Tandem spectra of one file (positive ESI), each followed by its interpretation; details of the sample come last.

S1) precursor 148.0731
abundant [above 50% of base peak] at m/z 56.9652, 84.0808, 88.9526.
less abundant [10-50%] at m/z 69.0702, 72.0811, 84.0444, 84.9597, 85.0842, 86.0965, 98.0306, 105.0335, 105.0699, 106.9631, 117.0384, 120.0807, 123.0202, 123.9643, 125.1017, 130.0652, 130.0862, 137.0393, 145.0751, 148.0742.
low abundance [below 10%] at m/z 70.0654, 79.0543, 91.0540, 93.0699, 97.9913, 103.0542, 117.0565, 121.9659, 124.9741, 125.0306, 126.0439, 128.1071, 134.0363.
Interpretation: Composition C7H11NNaO+; not identified further. Another ion of the same compound would help confirm this. Much of the strong signal is not assigned to this ion. tR 2.3 min.

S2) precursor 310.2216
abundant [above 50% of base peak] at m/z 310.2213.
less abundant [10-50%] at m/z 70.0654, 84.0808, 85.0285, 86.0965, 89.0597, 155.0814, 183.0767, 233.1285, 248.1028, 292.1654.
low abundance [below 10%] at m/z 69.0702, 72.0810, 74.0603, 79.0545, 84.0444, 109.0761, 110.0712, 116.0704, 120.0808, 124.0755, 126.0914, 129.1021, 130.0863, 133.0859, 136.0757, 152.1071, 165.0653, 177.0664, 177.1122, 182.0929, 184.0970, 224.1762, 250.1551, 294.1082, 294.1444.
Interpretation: Ion formula probably C14H32NO6+. A better scan would help confirm this. tR 2.2 min.

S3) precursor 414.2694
abundant [above 50% of base peak] at m/z 414.2699 [C18H40NO9+ precursor].
less abundant [10-50%] at m/z 70.0654 [C4H8N+], 86.0965 [C5H12N+], 89.0597 [C4H9O2+], 187.1076.
low abundance [below 10%] at m/z 72.0810 [C4H10N+], 84.0445 [C4H6NO+], 84.0808 [C5H10N+], 87.0440 [C4H7O2+], 88.0757 [C4H10NO+], 102.0548 [C4H8NO2+], 110.0714, 113.0595 [C6H9O2+], 114.0914 [C6H12NO+], 116.0704 [C5H10NO2+], 129.1020, 131.0815, 132.1014 [C6H14NO2+], 133.0858, 176.1273 [C8H18NO3+], 177.1127 [C8H17O4+], 188.1116, 195.1492, 199.1805, 203.1021, 207.1129, 209.1283, 212.0894, 215.1388, 220.1550 [C10H22NO4+], 226.1557, 229.1549, 240.1704, 264.1801, 324.0548, 325.1744.
Interpretation: Ion formula probably C18H40NO9+. tR 2.3 min.
Structure candidates for C18H39NO9 [M+H]+, most likely first: NCCOCCOCCOCCOCCOCCOCCOCCOCCO: 30% | OCCOCCOCCNCCOCCOCCOCCOCCOCCO: 16% | OCCOCCOCCOCCNCCOCCOCCOCCOCCO: 10% | none of these: 44%

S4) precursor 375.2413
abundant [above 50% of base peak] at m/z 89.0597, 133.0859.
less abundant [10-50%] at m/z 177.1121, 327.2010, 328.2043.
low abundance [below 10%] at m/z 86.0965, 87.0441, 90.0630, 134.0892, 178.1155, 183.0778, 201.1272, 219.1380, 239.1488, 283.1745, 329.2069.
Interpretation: C15H36NO9+; most likely C15H32O9 as [M+NH4]+. No structure assigned. The selected precursor is its M+1 isotope peak. tR 2.2 min.

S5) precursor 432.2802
abundant [above 50% of base peak] at m/z 89.0597 [C4H9O2+], 133.0859.
less abundant [10-50%] at m/z 86.0965, 87.0441 [C4H7O2+], 177.1121 [C8H17O4+].
low abundance [below 10%] at m/z 70.0654, 72.0810, 84.0808, 90.0630, 103.0389 [C4H7O3+], 116.0706, 131.0702 [C6H11O3+], 134.0892, 175.0965, 215.1396, 221.1385, 415.2557 [C18H39O10+ loss of NH3].
Interpretation: [M+NH4]+ of C18H38O10, probably Nonaethylene glycol, OCCOCCOCCOCCOCCOCCOCCOCCOCCO. Likely class: Organooxygen compounds. tR 2.3 min.
Structure candidates for C18H38O10 [M+NH4]+, most likely first: Nonaethylene glycol, OCCOCCOCCOCCOCCOCCOCCOCCOCCO: 85% | none of these: 15%

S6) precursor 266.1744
abundant [above 50% of base peak] at m/z 266.1747 [C15H24NO3+ precursor].
less abundant [10-50%] at m/z 72.0810 [C4H10N+], 120.0807 [C8H10N+], 204.1382 [C13H18NO+ loss of C2H6O2].
low abundance [below 10%] at m/z 55.0546 [C4H7+], 70.0654 [C4H8N+], 71.0688, 73.0286 [C3H5O2+], 84.0444 [C4H6NO+], 84.0808 [C5H10N+], 85.0648 [C5H9O+], 86.0965 [C5H12N+], 89.0597, 91.0541 [C7H7+], 95.0856 [C7H11+], 106.0650 [C7H8N+], 115.0752 [C6H11O2+], 116.0706 [C5H10NO2+], 117.0740, 118.0750, 121.0841, 122.0876, 128.1069 [C7H14NO+], 129.1018, 130.0860 [C6H12NO2+], 132.0807 [C9H10N+], 136.0758 [C8H10NO+], 166.0862 [C9H12NO2+], 170.0601, 176.1431 [C12H18N+ loss of C3H6O3], 220.0973, 220.1329 [C13H18NO2+ loss of C2H6O], 222.1484 [C13H20NO2+ loss of C2H4O], 243.0538, 244.0477, 262.0594.
Interpretation: C15H24NO3+; most likely C15H23NO3 as [M+H]+. No structure assigned. A better scan would help confirm this. tR 2.3 min.

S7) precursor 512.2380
abundant [above 50% of base peak] at m/z 89.0597 [C4H9O2+], 133.0859.
less abundant [10-50%] at m/z 70.0654, 177.1120 [C8H17O4+], 415.2538 [C18H39O10+ loss of H3NO3S].
low abundance [below 10%] at m/z 72.0810, 84.0444, 84.0808, 86.0965, 87.0441 [C4H7O2+], 110.0714, 116.0705, 131.0701, 136.0755, 215.1389, 221.1382, 229.1548, 327.2013, 371.2293, 416.2571, 432.2808.
Interpretation: [M+NH4]+ of C18H38O13S, probably O=S(=O)(O)OCCOCCOCCOCCOCCOCCOCCOCCOCCO. Likely class: Organic sulfuric acids and derivatives. tR 2.3 min.
Structure candidates for C18H38O13S [M+NH4]+, most likely first: O=S(=O)(O)OCCOCCOCCOCCOCCOCCOCCOCCOCCO: 71% | none of these: 29%

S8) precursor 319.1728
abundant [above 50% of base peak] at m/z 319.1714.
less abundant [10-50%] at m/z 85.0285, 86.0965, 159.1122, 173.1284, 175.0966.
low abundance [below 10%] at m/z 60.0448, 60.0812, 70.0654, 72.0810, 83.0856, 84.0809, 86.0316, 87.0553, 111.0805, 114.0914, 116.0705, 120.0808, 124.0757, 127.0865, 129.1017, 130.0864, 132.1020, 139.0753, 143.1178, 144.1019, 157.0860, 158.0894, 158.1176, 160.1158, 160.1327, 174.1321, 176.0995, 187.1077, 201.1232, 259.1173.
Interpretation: Fragments with one fitting formula: 158.1176 C8H16NO2+, 144.1019 C7H14NO2+, 132.1020 C6H14NO2+, 130.0864 C6H12NO2+, 124.0757 C7H10NO+, 120.0808 C8H10N+, 116.0705 C5H10NO2+, 114.0914 C6H12NO+, 111.0805 C7H11O+, 87.0553 C3H7N2O+, 86.0965 C5H12N+, 85.0285 C4H5O2+, 84.0809 C5H10N+, 83.0856 C6H11+, 72.0810 C4H10N+, 70.0654 C4H8N+, 60.0812 C3H10N+, 60.0448 C2H6NO+. tR 2.3 min.

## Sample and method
Organism or sample type: Homo sapiens
Acquired on: Q Exactive
Study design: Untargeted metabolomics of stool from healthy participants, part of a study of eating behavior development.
Method: C18 RP-UHPLC, Q Exactive, positive mode
Extract: ethanol-water (9:1)
Clinical group: healthy
Material: stool
Study: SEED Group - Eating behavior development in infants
Keywords: Metabolomics
